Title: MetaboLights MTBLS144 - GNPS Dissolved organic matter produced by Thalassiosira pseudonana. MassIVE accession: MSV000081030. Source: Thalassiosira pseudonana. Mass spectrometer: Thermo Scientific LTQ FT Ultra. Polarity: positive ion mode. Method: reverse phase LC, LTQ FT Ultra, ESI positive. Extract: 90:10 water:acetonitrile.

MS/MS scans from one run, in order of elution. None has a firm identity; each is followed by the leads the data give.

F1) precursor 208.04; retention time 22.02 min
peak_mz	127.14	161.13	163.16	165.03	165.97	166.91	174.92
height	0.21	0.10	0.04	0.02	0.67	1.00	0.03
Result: Likely inorganic or metal-containing ion. A better scan would help confirm this.

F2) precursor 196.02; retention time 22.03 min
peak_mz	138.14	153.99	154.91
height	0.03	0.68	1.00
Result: Likely inorganic or metal-containing ion. A better scan would help confirm this.

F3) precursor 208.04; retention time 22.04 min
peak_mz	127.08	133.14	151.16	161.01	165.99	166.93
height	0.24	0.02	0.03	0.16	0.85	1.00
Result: Likely inorganic or metal-containing ion. A better scan would help confirm this.

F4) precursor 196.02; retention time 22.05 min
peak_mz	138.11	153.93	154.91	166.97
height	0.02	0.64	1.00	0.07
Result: Likely inorganic or metal-containing ion.

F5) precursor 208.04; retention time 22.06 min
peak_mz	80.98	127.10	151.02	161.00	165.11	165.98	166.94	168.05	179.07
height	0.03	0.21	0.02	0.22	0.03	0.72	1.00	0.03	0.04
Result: Likely inorganic or metal-containing ion. A better scan would help confirm this.

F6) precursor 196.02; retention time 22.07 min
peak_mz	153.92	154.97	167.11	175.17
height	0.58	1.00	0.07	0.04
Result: Likely inorganic or metal-containing ion. A better scan would help confirm this.

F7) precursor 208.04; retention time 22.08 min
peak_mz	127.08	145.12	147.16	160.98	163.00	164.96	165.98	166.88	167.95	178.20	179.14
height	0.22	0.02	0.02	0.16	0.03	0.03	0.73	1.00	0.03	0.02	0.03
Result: Likely inorganic or metal-containing ion. A better scan would help confirm this.

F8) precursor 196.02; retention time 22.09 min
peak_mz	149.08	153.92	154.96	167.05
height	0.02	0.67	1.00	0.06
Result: Likely inorganic or metal-containing ion. A better scan would help confirm this.

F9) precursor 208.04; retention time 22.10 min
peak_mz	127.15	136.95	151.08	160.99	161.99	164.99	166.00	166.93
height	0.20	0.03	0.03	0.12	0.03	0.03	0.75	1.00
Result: Likely inorganic or metal-containing ion. A better scan would help confirm this.

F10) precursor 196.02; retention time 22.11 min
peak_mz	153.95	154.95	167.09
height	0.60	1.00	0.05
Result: Likely inorganic or metal-containing ion.

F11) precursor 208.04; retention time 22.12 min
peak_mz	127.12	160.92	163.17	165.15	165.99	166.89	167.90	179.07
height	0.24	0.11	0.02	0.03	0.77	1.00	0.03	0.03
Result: Likely inorganic or metal-containing ion. A better scan would help confirm this.

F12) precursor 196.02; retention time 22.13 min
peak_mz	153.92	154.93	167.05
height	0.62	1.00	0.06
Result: Likely inorganic or metal-containing ion.

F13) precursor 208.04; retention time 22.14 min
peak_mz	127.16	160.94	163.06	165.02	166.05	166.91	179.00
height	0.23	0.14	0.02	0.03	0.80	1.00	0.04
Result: Likely inorganic or metal-containing ion. A better scan would help confirm this.

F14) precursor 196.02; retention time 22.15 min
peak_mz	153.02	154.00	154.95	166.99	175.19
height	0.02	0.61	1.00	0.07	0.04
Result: Likely inorganic or metal-containing ion. A better scan would help confirm this.

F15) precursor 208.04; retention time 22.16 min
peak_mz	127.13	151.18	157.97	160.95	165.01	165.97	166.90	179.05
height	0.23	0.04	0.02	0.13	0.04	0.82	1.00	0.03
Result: Likely inorganic or metal-containing ion. A better scan would help confirm this.

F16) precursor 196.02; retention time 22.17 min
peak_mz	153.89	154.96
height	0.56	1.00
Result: Likely inorganic or metal-containing ion.
